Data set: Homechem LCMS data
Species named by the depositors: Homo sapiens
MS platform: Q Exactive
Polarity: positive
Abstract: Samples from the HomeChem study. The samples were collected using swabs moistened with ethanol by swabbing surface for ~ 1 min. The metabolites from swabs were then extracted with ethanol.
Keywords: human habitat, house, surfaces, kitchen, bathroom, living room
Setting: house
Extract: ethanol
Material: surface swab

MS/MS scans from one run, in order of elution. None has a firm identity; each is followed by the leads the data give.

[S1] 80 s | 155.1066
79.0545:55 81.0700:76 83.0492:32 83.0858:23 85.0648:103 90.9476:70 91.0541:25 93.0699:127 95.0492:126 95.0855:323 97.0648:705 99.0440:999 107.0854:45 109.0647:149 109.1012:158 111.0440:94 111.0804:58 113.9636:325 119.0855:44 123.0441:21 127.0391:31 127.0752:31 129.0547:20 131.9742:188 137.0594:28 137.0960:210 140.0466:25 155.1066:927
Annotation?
Likely formula C9H14O2 ([M+H]+, ion C9H15O2+).
Assigned peaks: 155.1066: C9H15O2+ precursor; 137.0960: C9H13O+ (H2O lost); 119.0855: C9H11+ (2 H2O lost); 111.0804: C7H11O+ (C2H4O lost); 111.0440: C6H7O2+ (C3H8 lost); 109.1012: C8H13+ (CH2O2 lost); 109.0647: C7H9O+ (C2H6O lost); 107.0854: C8H11+ (CH4O2 lost); 99.0440: C5H7O2+ (C4H8 lost); 97.0648: C6H9O+ (C3H6O lost); 95.0855: C7H11+ (C2H4O2 lost); 95.0492: C6H7O+ (C3H8O lost); 93.0699: C7H9+ (C2H6O2 lost); 85.0648: C5H9O+ (C4H6O lost); 81.0700: C6H9+ (C3H6O2 lost); 79.0545: C6H7+ (C3H8O2 lost)

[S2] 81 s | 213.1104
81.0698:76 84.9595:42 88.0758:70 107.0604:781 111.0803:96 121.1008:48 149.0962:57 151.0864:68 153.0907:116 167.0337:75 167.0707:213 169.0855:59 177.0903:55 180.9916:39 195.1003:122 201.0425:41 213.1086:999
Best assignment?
The ion at 107.0604 would be the monomer if this is a proton-bound dimer. Mass differences fit H2O to 195.1003. Fragments with one fitting formula: 167.0707 C9H11O3+, 151.0864 C8H11N2O+, 149.0962 C10H13O+, 121.1008 C9H13+, 111.0803 C7H11O+, 107.0604 C6H7N2+, 88.0758 C4H10NO+, 81.0698 C6H9+.

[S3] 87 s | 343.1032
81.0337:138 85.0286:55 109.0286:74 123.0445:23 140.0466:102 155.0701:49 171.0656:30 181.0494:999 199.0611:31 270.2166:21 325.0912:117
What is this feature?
[M+H-H2O]+ of C15H20O10; a weak lead is COc1cc(C(=O)OCC2OC(O)C(O)C(O)C2O)cc(OC)c1O or something close to it. Class: Tannins.
Structure candidates for C15H20O10 [M+H-H2O]+, most likely first: COc1cc(C(=O)OCC2OC(O)C(O)C(O)C2O)cc(OC)c1O, p=59%; Benzoic acid + 1O, 2MeO, O-Hex, COc1cc(C(=O)OC2OC(CO)C(O)C(O)C2O)cc(OC)c1O, p=5%; something else, p=36%
Assigned peaks: 325.0912: C15H17O8+ (H2O lost); 181.0494: C9H9O4+; 155.0701: C8H11O3+; 140.0466: C7H8O3+•; 109.0286: C6H5O2+; 85.0286: C4H5O2+; 81.0337: C5H5O+

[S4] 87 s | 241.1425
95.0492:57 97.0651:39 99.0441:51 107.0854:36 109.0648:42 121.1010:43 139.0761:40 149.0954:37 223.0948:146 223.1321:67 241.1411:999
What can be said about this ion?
Mass differences fit H2O to 223.1321. Fragments with one fitting formula: 121.1010 C9H13+, 109.0648 C7H9O+, 107.0854 C8H11+, 99.0441 C5H7O2+, 97.0651 C6H9O+, 95.0492 C6H7O+.

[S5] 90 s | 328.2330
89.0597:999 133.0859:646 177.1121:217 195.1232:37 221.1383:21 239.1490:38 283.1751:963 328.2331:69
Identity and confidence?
Tentatively CCOCCOCCOCCOCCOCCOCCO (C14H30O7, [M+NH4]+). Class: Organooxygen compounds.
Structure candidates for C14H30O7 [M+NH4]+, most likely first: CCOCCOCCOCCOCCOCCOCCO, p=63%; something else, p=37%
Assigned peaks: 328.2331: C14H34NO7+ precursor; 283.1751: C12H27O7+ (C2H7N lost); 177.1121: C8H17O4+; 133.0859: C6H13O3+; 89.0597: C4H9O2+

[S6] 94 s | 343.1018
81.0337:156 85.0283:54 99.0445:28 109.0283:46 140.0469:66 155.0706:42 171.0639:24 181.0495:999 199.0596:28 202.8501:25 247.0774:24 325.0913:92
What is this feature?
[M+H-H2O]+ of C15H20O10; a weak lead is COc1cc(C(=O)OCC2OC(O)C(O)C(O)C2O)cc(OC)c1O or something close to it. Class: Tannins.
Structure candidates for C15H20O10 [M+H-H2O]+, most likely first: COc1cc(C(=O)OCC2OC(O)C(O)C(O)C2O)cc(OC)c1O, p=59%; Benzoic acid + 1O, 2MeO, O-Hex, COc1cc(C(=O)OC2OC(CO)C(O)C(O)C2O)cc(OC)c1O, p=5%; something else, p=36%
Assigned peaks: 325.0913: C15H17O8+ (H2O lost); 181.0495: C9H9O4+; 155.0706: C8H11O3+; 109.0283: C6H5O2+; 85.0283: C4H5O2+; 81.0337: C5H5O+

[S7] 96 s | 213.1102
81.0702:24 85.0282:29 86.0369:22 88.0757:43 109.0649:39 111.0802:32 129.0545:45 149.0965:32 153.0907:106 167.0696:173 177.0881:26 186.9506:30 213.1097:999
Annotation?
Mass differences fit 2 H2O to 177.0881. Fragments with one fitting formula: 129.0545 C6H9O3+, 111.0802 C7H11O+, 88.0757 C4H10NO+, 85.0282 C4H5O2+.

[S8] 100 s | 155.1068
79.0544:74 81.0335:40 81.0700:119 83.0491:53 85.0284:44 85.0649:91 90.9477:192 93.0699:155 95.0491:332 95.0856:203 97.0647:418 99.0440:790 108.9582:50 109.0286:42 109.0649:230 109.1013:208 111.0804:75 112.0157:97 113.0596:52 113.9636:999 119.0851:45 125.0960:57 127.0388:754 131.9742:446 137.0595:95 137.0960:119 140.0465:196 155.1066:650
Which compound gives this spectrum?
Likely formula C9H14O2 ([M+H]+, ion C9H15O2+).

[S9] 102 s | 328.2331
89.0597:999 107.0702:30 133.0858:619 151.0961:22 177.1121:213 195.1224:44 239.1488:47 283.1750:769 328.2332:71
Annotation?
Tentatively CCOCCOCCOCCOCCOCCOCCO (C14H30O7, [M+NH4]+). Class: Organooxygen compounds.
Structure candidates for C14H30O7 [M+NH4]+, most likely first: CCOCCOCCOCCOCCOCCOCCO, p=63%; something else, p=37%
Assigned peaks: 328.2332: C14H34NO7+ precursor; 283.1750: C12H27O7+ (C2H7N lost); 239.1488: C10H23O6+ (C4H11NO lost); 195.1224: C8H19O5+; 177.1121: C8H17O4+; 133.0858: C6H13O3+; 89.0597: C4H9O2+

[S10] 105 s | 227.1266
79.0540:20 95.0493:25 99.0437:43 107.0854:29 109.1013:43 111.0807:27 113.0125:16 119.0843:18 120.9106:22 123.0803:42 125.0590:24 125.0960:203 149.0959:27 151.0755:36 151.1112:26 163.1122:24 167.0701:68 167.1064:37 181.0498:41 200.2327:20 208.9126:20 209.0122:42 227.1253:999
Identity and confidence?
Mass differences fit C2H4O2 to 167.1064. Fragments with one fitting formula: 163.1122 C11H15O+, 151.0755 C9H11O2+, 149.0959 C10H13O+, 125.0960 C8H13O+, 123.0803 C8H11O+, 111.0807 C7H11O+, 109.1013 C8H13+, 107.0854 C8H11+, 99.0437 C5H7O2+, 95.0493 C6H7O+, 79.0540 C6H7+.

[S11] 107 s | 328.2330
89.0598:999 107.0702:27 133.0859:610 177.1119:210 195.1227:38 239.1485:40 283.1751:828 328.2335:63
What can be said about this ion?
Tentatively CCOCCOCCOCCOCCOCCOCCO (C14H30O7, [M+NH4]+). Class: Organooxygen compounds.
Structure candidates for C14H30O7 [M+NH4]+, most likely first: CCOCCOCCOCCOCCOCCOCCO, p=63%; something else, p=37%
Assigned peaks: 328.2335: C14H34NO7+ precursor; 283.1751: C12H27O7+ (C2H7N lost); 239.1485: C10H23O6+ (C4H11NO lost); 177.1119: C8H17O4+; 133.0859: C6H13O3+; 89.0598: C4H9O2+

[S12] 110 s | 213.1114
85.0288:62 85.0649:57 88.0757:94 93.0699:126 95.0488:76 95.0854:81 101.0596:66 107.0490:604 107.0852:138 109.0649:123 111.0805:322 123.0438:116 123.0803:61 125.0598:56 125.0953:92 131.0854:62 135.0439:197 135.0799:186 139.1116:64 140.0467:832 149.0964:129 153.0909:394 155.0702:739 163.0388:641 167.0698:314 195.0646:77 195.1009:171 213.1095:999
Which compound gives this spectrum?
Mass differences fit H2O to 195.1009, C2H6O to 167.0698, C2H4O2 to 153.0909, CH2O2 + H2O to 149.0964. Fragments with one fitting formula: 155.0702 C8H11O3+, 149.0964 C10H13O+, 139.1116 C9H15O+, 125.0598 C7H9O2+, 123.0803 C8H11O+, 123.0438 C7H7O2+, 111.0805 C7H11O+, 109.0649 C7H9O+, 107.0852 C8H11+, 107.0490 C7H7O+, 101.0596 C5H9O2+, 95.0854 C7H11+, 95.0488 C6H7O+, 93.0699 C7H9+, 88.0757 C4H10NO+, 85.0649 C5H9O+, 85.0288 C4H5O2+.

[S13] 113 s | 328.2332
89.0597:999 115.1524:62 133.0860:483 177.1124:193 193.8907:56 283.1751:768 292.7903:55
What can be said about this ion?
Tentatively CCOCCOCCOCCOCCOCCOCCO (C14H30O7, [M+NH4]+). Class: Organooxygen compounds.
Structure candidates for C14H30O7 [M+NH4]+, most likely first: CCOCCOCCOCCOCCOCCOCCO, p=63%; something else, p=37%
Assigned peaks: 283.1751: C12H27O7+ (C2H7N lost); 177.1124: C8H17O4+; 133.0860: C6H13O3+; 89.0597: C4H9O2+

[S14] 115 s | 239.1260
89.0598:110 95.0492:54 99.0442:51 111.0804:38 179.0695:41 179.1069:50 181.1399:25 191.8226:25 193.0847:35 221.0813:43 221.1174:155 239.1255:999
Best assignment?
Ion formula C11H20NaO4+; adduct and structure open. This scan alone may not settle the call.

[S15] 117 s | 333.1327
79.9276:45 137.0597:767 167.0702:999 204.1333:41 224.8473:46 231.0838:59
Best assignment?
Ion formula C18H21O6+; adduct and structure open. This scan alone may not settle the call.
Assigned peaks: 167.0702: C9H11O3+; 137.0597: C8H9O2+

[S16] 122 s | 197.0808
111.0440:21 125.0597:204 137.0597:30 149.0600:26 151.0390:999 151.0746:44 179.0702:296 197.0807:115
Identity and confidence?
Tentatively beta-Hydroxypropiovanillone, COc1cc(C(=O)CCO)ccc1O (C10H12O4, [M+H]+). Class: Organooxygen compounds.
Structure candidates for C10H12O4 [M+H]+, most likely first: beta-Hydroxypropiovanillone, COc1cc(C(=O)CCO)ccc1O, p=59%; 3-hydroxy-1-(3-hydroxy-4-methoxyphenyl)propan-1-one, COc1ccc(C(=O)CCO)cc1O, p=3%; something else, p=38%
Assigned peaks: 197.0807: C10H13O4+ precursor; 179.0702: C10H11O3+ (H2O lost); 151.0746: C9H11O2+ (CH2O2 lost); 151.0390: C8H7O3+ (C2H6O lost); 125.0597: C7H9O2+ (C3H4O2 lost)

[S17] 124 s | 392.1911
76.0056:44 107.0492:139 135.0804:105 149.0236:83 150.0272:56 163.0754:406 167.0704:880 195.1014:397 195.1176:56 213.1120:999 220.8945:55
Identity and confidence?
[M+NH4]+ of C17H26O9; a weak lead is Dihydrosyringin, COc1cc(CCCO)cc(OC)c1OC1OC(CO)C(O)C(O)C1O or something close to it. Class: Organooxygen compounds.
Structure candidates for C17H26O9 [M+NH4]+, most likely first: Dihydrosyringin, COc1cc(CCCO)cc(OC)c1OC1OC(CO)C(O)C(O)C1O, p=61%; something else, p=39%
Assigned peaks: 213.1120: C11H17O4+; 195.1176: C15H15+; 195.1014: C11H15O3+; 167.0704: C9H11O3+; 163.0754: C10H11O2+; 149.0236: C8H5O3+; 107.0492: C7H7O+

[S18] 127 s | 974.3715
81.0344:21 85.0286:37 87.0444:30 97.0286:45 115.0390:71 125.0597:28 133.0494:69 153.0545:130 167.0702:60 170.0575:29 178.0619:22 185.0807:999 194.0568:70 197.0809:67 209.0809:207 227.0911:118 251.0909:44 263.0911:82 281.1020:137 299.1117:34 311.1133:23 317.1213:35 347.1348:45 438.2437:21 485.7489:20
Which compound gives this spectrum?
Ion formula probably C40H64NO26+.
Assigned peaks: 347.1348: C15H23O9+; 281.1020: C14H17O6+; 263.0911: C14H15O5+; 251.0909: C13H15O5+; 227.0911: C11H15O5+; 209.0809: C11H13O4+; 197.0809: C10H13O4+; 185.0807: C9H13O4+; 167.0702: C9H11O3+; 153.0545: C8H9O3+; 133.0494: C5H9O4+; 115.0390: C5H7O3+; 97.0286: C5H5O2+

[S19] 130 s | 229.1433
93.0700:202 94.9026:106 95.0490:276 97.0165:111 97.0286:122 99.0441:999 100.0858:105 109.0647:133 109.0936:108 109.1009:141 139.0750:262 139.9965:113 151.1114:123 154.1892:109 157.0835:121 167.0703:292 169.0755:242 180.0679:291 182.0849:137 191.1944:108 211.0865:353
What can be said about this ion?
Ion formula probably C12H21O4+.
Structure candidates for C12H20O4 [M+H]+, most likely first: ethyl 8-methyl-1,4-dioxaspiro[4.5]decane-8-carboxylate, CCOC(=O)C1(C)CCC2(CC1)OCCO2, p=11%; something else, p=89%
Assigned peaks: 167.0703: C9H11O3+ (C3H10O lost); 151.1114: C10H15O+ (C2H6O3 lost); 139.0750: C8H11O2+ (C4H10O2 lost); 109.1009: C8H13+; 109.0647: C7H9O+; 99.0441: C5H7O2+; 97.0286: C5H5O2+; 95.0490: C6H7O+; 93.0700: C7H9+
